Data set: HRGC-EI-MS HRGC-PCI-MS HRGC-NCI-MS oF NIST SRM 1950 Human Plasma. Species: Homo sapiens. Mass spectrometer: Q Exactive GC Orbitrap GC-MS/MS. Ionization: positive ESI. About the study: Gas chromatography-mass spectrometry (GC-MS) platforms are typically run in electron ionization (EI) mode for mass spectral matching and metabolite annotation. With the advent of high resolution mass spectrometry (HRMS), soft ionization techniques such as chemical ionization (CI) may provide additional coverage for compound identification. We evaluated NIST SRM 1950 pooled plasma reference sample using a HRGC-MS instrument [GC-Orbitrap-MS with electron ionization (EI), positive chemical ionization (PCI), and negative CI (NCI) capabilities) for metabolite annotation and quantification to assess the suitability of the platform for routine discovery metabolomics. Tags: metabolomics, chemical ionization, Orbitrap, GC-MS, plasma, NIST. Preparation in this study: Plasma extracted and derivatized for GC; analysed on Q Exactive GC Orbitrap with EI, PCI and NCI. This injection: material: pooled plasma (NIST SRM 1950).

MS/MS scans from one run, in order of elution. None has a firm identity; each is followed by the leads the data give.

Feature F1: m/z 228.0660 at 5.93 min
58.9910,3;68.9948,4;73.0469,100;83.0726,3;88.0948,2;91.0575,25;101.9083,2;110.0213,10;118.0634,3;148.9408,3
Likely siloxane background ion. Estimated probability 0.95.

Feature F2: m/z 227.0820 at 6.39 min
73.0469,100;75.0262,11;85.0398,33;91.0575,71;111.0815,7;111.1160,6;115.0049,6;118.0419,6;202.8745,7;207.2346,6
Likely siloxane background ion. Estimated probability 0.95.

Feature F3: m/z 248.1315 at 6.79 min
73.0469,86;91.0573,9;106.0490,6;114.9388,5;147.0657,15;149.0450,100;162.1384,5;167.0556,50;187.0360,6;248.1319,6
Likely siloxane background ion. Estimated probability 0.95.
